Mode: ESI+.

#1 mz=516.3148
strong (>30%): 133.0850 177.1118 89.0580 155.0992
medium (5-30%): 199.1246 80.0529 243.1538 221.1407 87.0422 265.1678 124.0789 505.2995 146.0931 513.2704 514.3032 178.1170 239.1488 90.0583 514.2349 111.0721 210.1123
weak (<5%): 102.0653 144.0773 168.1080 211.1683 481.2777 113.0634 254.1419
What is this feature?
Best ion formula, uncertain: C26H46NO9+. This scan alone may not settle the call. Eluted at 3.3 min.

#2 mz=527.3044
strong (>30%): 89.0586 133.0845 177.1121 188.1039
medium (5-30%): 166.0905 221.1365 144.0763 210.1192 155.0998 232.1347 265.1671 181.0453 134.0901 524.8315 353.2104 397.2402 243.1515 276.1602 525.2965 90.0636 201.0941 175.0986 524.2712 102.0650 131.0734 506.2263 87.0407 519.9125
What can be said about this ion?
Best ion formula, uncertain: C24H47O12+. This scan alone may not settle the call. Eluted at 3.3 min.

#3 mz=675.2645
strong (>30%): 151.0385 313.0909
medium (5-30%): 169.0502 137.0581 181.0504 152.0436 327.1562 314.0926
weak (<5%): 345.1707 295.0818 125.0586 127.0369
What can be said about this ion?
Tentatively COc1cc(CC(CO)C(CO)Cc2ccc(OC3OC(COC(=O)c4ccc(O)c(OC)c4)C(O)C(O)C3O)c(OC)c2)ccc1O or a related isomer (C34H42O14, [M+H]+). Confidence 0.52. Eluted at 3.4 min.
Assigned peaks: 151.0385 C8H7O3+ | 169.0502 C8H9O4+ | 181.0504 C9H9O4+ | 313.0909 C14H17O8+ | 345.1707 C20H25O5+
Possible structures for C34H42O14 [M+H]+ (probability): COc1cc(CC(CO)C(CO)Cc2ccc(OC3OC(COC(=O)c4ccc(O)c(OC)c4)C(O)C(O)C3O)c(OC)c2)ccc1O (0.41) | other (0.59)

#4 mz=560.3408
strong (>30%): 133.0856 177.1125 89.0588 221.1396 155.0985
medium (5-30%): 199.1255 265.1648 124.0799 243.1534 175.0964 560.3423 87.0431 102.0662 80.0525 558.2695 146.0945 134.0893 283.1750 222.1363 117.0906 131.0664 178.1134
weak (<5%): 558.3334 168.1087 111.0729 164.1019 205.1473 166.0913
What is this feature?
Best ion formula, uncertain: C28H50NO10+. This scan alone may not settle the call. Eluted at 3.4 min.

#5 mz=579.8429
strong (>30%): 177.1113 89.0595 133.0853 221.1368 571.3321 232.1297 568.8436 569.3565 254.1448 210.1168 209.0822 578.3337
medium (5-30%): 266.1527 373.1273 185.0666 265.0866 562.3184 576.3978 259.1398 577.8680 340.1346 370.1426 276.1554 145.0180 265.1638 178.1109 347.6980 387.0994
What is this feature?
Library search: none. Formula: undetermined. By mass alone: 89.0595 C4H9O2+. Eluted at 3.4 min.

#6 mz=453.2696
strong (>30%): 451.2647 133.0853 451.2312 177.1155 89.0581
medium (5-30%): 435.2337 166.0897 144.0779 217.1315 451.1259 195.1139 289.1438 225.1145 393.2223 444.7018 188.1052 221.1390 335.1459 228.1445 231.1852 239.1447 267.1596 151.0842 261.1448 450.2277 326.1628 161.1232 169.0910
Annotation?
Best ion formula, uncertain: C21H41O10+. This scan alone may not settle the call. Eluted at 3.4 min.

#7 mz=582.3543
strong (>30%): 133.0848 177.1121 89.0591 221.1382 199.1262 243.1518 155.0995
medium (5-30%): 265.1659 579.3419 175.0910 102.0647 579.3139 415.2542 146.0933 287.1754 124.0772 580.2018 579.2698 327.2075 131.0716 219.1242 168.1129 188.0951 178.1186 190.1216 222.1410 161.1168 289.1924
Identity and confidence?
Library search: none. Formula: undetermined. By mass alone: 168.1129 C8H14N3O+, 89.0591 C4H9O2+. Eluted at 3.4 min.

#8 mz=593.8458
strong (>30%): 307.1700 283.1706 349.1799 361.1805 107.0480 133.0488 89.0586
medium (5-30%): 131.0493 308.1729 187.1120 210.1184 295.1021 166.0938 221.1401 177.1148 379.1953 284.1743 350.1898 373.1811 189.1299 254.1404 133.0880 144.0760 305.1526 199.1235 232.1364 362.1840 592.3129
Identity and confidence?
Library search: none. Formula: undetermined. Eluted at 3.4 min.

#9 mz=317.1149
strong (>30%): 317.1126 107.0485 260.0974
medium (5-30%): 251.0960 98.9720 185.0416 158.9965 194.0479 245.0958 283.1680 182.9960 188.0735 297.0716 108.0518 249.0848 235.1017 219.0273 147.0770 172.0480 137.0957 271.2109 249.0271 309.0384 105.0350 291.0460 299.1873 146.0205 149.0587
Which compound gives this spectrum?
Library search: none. Formula: undetermined. Losses from the precursor: C5H7NO3 to 188.0735. By mass alone: 147.0770 C5H11N2O3+. Eluted at 3.5 min.

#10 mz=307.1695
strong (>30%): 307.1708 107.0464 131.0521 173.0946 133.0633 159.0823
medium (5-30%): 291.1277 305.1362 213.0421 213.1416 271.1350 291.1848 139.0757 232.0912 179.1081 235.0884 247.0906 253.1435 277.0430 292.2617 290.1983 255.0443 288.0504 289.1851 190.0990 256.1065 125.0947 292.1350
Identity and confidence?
Best ion formula, uncertain: C21H23O2+. This scan alone may not settle the call. Some main peaks are unassigned, so the spectrum may be mixed. Eluted at 3.5 min.

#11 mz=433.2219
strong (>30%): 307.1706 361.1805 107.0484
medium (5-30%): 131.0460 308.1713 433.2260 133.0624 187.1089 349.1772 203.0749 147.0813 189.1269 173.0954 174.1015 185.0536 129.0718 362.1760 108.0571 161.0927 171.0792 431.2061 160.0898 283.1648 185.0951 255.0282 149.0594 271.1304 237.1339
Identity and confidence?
Ion C24H33O7+, likely [M+H]+ of C24H32O7; structure open. This scan alone may not settle the call. Confidence 0.77. Eluted at 3.5 min.
Assigned peaks: 107.0484 C7H7O+ | 147.0813 C10H11O+ | 149.0594 C9H9O2+ | 173.0954 C12H13O+ | 189.1269 C13H17O+ | 237.1339 C10H21O6+ | 307.1706 C21H23O2+ | 361.1805 C24H25O3+ loss of H8O4 | 433.2260 C24H33O7+ precursor

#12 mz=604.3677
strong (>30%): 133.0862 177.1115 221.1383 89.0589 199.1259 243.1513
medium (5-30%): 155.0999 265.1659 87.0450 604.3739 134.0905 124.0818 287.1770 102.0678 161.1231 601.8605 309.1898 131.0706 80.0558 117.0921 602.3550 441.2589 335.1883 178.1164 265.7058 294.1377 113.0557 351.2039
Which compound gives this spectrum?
The ion is C30H54NO11+. This scan alone may not settle the call. Confidence 0.90. Eluted at 3.5 min.
Assigned peaks: 87.0450 C4H7O2+ | 89.0589 C4H9O2+ | 117.0921 C6H13O2+ | 131.0706 C6H11O3+ | 133.0862 C6H13O3+ | 177.1115 C8H17O4+ | 221.1383 C10H21O5+ | 265.1659 C12H25O6+ | 309.1898 C14H29O7+ | 604.3739 C30H54NO11+ precursor

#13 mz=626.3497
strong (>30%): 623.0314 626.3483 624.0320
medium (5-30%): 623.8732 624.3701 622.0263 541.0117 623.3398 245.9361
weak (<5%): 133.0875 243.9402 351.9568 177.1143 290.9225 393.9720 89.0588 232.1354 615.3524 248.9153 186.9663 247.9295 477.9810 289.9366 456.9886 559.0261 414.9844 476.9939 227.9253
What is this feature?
Best ion formula, uncertain: C30H53NNaO11+. This ion alone may not settle the call. Some main peaks are unassigned, so the spectrum may be mixed. Eluted at 3.5 min.

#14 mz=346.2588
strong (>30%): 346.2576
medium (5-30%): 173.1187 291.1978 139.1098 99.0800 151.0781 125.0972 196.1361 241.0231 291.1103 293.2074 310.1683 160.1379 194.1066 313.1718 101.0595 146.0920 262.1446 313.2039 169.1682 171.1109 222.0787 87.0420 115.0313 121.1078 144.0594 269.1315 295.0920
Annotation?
Best ion formula, uncertain: C18H36NO5+. This scan alone may not settle the call. Eluted at 3.5 min.

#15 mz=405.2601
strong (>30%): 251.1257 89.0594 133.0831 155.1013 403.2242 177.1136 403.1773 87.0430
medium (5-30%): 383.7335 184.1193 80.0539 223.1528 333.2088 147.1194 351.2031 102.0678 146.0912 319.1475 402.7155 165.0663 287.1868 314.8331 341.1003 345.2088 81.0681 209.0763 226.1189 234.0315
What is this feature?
Best ion formula, uncertain: C22H38NaO5+. This scan alone may not settle the call. Some main peaks are unassigned, so the spectrum may be mixed. Eluted at 3.5 min.

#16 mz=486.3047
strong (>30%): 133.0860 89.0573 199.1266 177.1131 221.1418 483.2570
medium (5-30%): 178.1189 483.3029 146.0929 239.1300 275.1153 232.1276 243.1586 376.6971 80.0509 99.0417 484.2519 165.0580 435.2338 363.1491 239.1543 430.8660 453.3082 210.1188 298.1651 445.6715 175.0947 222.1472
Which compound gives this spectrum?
Best ion formula, uncertain: C25H44NO8+. This scan alone may not settle the call. Eluted at 3.5 min.

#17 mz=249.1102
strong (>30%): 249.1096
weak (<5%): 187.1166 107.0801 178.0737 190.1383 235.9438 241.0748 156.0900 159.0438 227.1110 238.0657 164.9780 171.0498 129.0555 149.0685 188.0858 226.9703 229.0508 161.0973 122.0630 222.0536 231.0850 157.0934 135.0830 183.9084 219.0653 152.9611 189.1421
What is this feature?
Best ion formula, uncertain: C12H18NaO4+. This scan alone may not settle the call. Eluted at 3.5 min.

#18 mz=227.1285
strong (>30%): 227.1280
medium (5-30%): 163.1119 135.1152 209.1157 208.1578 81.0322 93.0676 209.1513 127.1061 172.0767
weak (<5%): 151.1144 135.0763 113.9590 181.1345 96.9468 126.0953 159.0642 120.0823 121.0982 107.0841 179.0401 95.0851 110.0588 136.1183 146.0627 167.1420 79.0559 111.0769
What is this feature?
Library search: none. Formula: undetermined. Losses from the precursor: CH2O2 + H2O to 163.1119. By mass alone: 163.1119 C11H15O+, 95.0851 C7H11+. Eluted at 3.5 min.

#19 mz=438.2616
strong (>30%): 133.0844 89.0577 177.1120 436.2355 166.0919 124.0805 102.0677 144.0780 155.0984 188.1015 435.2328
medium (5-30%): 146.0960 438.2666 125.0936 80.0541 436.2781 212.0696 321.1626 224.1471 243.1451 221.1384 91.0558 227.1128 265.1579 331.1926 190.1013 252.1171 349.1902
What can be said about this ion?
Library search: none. Formula: undetermined. By mass alone: 146.0960 C10H12N+. Eluted at 3.5 min.
